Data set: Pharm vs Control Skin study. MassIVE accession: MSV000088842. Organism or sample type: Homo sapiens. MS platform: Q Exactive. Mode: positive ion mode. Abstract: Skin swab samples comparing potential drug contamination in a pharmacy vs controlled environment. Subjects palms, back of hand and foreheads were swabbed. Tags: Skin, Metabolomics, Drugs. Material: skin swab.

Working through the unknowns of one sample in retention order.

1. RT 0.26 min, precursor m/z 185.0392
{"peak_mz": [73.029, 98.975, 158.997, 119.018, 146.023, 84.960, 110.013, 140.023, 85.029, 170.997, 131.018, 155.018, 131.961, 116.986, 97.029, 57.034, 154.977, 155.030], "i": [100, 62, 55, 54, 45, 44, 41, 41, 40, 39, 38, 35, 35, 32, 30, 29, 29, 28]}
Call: Fragments with one fitting formula: 97.029 C5H5O2+, 85.029 C4H5O2+, 73.029 C3H5O2+, 57.034 C3H5O+. Formula: undetermined. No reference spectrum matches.

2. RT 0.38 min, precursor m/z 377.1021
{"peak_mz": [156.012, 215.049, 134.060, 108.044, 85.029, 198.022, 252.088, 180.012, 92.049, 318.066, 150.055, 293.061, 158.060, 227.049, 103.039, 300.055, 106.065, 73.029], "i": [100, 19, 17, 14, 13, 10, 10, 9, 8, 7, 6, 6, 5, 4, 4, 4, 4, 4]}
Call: Ion formula probably C14H21N2O8S+. Estimated probability 0.58.
Candidates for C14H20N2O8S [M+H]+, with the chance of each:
- CC(=O)Nc1ccc(S(=O)(=O)NC2C(O)OC(CO)C(O)C2O)cc1, p=0.21
- none of these, p=0.79
Peak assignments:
- 85.029 = C4H5O2+
- 92.049 = C6H6N+
- 103.039 = C4H7O3+
- 108.044 = C6H6NO+
- 134.060 = C8H8NO+
- 150.055 = C8H8NO2+
- 156.012 = C6H6NO2S+
- 158.060 = C10H8NO+
- 180.012 = C8H6NO2S+ (loss of C6H15NO6)
- 198.022 = C8H8NO3S+ (loss of C6H13NO5)
- 215.049 = C8H11N2O3S+ (loss of C6H10O5)
- 227.049 = C9H11N2O3S+ (loss of C5H10O5)
- 252.088 = C12H14NO5+ (loss of C2H7NO3S)
- 318.066 = C12H16NO7S+ (loss of C2H5NO)

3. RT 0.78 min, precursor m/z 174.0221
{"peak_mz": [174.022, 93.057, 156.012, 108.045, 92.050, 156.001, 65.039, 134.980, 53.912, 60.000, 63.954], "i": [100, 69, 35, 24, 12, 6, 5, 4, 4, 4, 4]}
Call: [M+H]+ of C6H7NO3S, probably Sulfanilic acid, Nc1ccc(S(=O)(=O)O)cc1. Estimated probability 0.77.
Candidates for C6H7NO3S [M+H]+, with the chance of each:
- Sulfanilic acid, Nc1ccc(S(=O)(=O)O)cc1, p=0.77
- Metanilic acid, Nc1cccc(S(=O)(=O)O)c1, p=0.05
- none of these, p=0.18
Peak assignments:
- 65.039 = C5H5+ (loss of CH3NO3S)
- 92.050 = C6H6N+ from *c1ccc(N)cc1
- 93.057 = C6H7N+•
- 108.045 = C6H6NO+ (loss of H2O2S)
- 156.012 = C6H6NO2S+ (loss of H2O)
- 174.022 = C6H8NO3S+ (precursor)

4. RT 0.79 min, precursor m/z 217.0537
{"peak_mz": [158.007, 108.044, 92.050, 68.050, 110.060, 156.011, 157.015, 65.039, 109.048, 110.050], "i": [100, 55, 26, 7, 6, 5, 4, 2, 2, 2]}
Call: Formula: undetermined. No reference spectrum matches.

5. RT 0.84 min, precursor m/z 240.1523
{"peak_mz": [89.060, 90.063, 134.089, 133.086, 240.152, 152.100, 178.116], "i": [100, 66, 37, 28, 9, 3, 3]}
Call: [M+H]+ of C10H22O6, probably pentaethylene glycol, OCCOCCOCCOCCOCCO. What was isolated is the M+1 isotope of that ion. Estimated probability 0.83.

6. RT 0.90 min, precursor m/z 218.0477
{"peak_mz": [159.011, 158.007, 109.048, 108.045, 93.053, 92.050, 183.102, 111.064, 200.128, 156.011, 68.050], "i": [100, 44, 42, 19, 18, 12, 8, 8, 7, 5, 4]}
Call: Fragments with one fitting formula: 108.045 C6H6NO+, 92.050 C6H6N+. Formula: undetermined. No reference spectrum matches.

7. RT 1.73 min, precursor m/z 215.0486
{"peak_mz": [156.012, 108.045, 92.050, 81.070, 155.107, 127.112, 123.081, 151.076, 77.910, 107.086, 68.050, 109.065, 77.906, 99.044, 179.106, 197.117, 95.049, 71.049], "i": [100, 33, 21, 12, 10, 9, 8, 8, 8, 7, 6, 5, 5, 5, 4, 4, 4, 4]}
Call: [M+H]+ of C8H10N2O3S, probably Sulfacetamide, CC(=O)NS(=O)(=O)c1ccc(N)cc1. Class: Benzene and substituted derivatives. Estimated probability 0.78.
Candidates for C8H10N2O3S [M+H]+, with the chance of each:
- Sulfacetamide, CC(=O)NS(=O)(=O)c1ccc(N)cc1, p=0.78
- none of these, p=0.22
Peak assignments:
- 68.050 = C4H6N+ (loss of C4H5NO3S)
- 71.049 = C4H7O+ (loss of C4H4N2O2S)
- 81.070 = C6H9+ (loss of C2H2N2O3S)
- 92.050 = C6H6N+ from *c1ccc(N)cc1
- 95.049 = C6H7O+ (loss of C2H4N2O2S)
- 99.044 = C5H7O2+ (loss of C3H4N2OS)
- 107.086 = C8H11+ (loss of N2O3S)
- 108.045 = C6H6NO+ (loss of C2H5NO2S)
- 109.065 = C7H9O+ (loss of CH2N2O2S)
- 123.081 = C8H11O+ (loss of N2O2S)
- 156.012 = C6H6NO2S+ from *S(=O)(=O)c1ccc(N)cc1

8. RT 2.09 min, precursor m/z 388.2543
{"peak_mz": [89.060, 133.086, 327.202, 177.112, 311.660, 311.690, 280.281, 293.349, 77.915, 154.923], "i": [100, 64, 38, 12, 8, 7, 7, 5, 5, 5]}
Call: [M+NH4]+ of C16H34O9, probably Octaethylene glycol, OCCOCCOCCOCCOCCOCCOCCOCCO. Class: Organooxygen compounds. Estimated probability 0.87.
Candidates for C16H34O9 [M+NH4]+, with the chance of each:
- Octaethylene glycol, OCCOCCOCCOCCOCCOCCOCCOCCO, p=0.87
- none of these, p=0.13
Peak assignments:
- 89.060 = C4H9O2+ from *CCOCCO
- 133.086 = C6H13O3+ from *CCOCCOCCO
- 177.112 = C8H17O4+ from *CCOCCOCCOCCO
- 327.202 = C14H31O8+ from *OCCOCCOCCOCCOCCOCCOCCO

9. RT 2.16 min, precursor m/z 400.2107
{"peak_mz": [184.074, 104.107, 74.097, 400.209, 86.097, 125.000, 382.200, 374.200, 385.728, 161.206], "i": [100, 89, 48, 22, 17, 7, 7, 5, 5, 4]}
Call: Tentatively the lipid LPC 8:0;O (C16H34NO8P, [M+H]+). Estimated probability 0.61.
Peak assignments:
- 74.097 = C4H12N+
- 86.097 = C5H12N+
- 104.107 = C5H14NO+
- 125.000 = C2H6O4P+
- 184.074 = C5H15NO4P+
- 382.200 = C16H33NO7P+ (loss of H2O)
- 400.209 = C16H35NO8P+ (precursor)

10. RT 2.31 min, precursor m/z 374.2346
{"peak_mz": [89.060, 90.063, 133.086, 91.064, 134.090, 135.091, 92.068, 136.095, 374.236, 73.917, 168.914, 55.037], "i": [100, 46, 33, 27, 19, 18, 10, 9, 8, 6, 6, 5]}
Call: Fragments with one fitting formula: 133.086 C6H13O3+, 89.060 C4H9O2+. Commonly read as 133.086 (polyethylene glycol unit), 89.060 (polyethylene glycol unit), though other structures fit. Formula: undetermined. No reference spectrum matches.

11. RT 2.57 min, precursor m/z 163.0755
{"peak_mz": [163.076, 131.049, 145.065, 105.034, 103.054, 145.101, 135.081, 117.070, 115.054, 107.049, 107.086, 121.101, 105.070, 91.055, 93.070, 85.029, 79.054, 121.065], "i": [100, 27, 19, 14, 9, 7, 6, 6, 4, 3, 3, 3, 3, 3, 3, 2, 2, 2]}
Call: Ion C10H11O2+, likely [M+H]+ of C10H10O2; structure open. Estimated probability 0.80.
Peak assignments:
- 79.054 = C6H7+ (loss of C4H4O2)
- 85.029 = C4H5O2+ (loss of C6H6)
- 91.055 = C7H7+ (loss of C3H4O2)
- 93.070 = C7H9+ (loss of C3H2O2)
- 103.054 = C8H7+ (loss of C2H4O2)
- 105.034 = C7H5O+ (loss of C3H6O)
- 105.070 = C8H9+ (loss of C2H2O2)
- 107.049 = C7H7O+ (loss of C3H4O)
- 107.086 = C8H11+ (loss of C2O2)
- 115.054 = C9H7+ (loss of CH4O2)
- 117.070 = C9H9+ (loss of CH2O2)
- 121.065 = C8H9O+ (loss of C2H2O)
- 131.049 = C9H7O+ (loss of CH4O)
- 135.081 = C9H11O+ (loss of CO)
- 145.065 = C10H9O+ (loss of H2O)
- 163.076 = C10H11O2+ (precursor)

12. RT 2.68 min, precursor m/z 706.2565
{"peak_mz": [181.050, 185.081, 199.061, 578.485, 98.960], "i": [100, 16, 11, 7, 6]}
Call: Ion C30H44NO18+, likely [M+NH4]+ of C30H40O18; structure open. Class: Tannins. Estimated probability 0.75.
Peak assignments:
- 181.050 = C9H9O4+
- 185.081 = C9H13O4+
- 199.061 = C9H11O5+

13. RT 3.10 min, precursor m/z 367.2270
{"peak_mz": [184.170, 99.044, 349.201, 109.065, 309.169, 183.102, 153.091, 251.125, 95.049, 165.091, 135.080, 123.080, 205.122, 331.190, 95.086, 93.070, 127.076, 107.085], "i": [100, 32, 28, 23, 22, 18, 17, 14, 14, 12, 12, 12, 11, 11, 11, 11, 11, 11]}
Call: Ion formula probably C24H31O3+. This spectrum alone may not be enough to confirm it. Estimated probability 0.69.
Peak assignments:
- 93.070 = C7H9+
- 95.049 = C6H7O+
- 95.086 = C7H11+
- 99.044 = C5H7O2+
- 107.085 = C8H11+
- 109.065 = C7H9O+
- 123.080 = C8H11O+
- 127.076 = C7H11O2+
- 135.080 = C9H11O+
- 153.091 = C9H13O2+
- 165.091 = C10H13O2+
- 183.102 = C10H15O3+ (loss of C14H16)
- 205.122 = C13H17O2+ (loss of C11H14O)

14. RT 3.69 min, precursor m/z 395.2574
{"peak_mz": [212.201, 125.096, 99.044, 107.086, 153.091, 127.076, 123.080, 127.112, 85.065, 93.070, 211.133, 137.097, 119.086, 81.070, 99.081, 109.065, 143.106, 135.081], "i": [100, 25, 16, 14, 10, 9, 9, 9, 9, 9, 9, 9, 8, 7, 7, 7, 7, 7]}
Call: Fragments with one fitting formula: 137.097 C9H13O+, 135.081 C9H11O+, 127.112 C8H15O+, 127.076 C7H11O2+, 125.096 C8H13O+, 123.080 C8H11O+, 119.086 C9H11+, 109.065 C7H9O+, 107.086 C8H11+, 99.081 C6H11O+, 99.044 C5H7O2+, 93.070 C7H9+, 85.065 C5H9O+, 81.070 C6H9+. Formula: undetermined. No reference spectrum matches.

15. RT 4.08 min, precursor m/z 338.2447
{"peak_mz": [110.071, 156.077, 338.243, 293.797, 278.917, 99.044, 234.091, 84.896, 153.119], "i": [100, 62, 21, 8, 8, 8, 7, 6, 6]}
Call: Likely 2-(dodecanoylamino)-3-(1H-imidazol-5-yl)propanoic acid, CCCCCCCCCCCC(=O)NC(Cc1cnc[nH]1)C(=O)O or a close isomer (C18H31N3O3, [M+H]+). Class: Carboxylic acids and derivatives. Estimated probability 0.82.
Candidates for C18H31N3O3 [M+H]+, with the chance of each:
- 2-(dodecanoylamino)-3-(1H-imidazol-5-yl)propanoic acid, CCCCCCCCCCCC(=O)NC(Cc1cnc[nH]1)C(=O)O, p=0.49
- none of these, p=0.51
Peak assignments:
- 99.044 = C5H7O2+
- 110.071 = C5H8N3+
- 156.077 = C6H10N3O2+ (loss of C12H22O)
- 338.243 = C18H32N3O3+ (precursor)
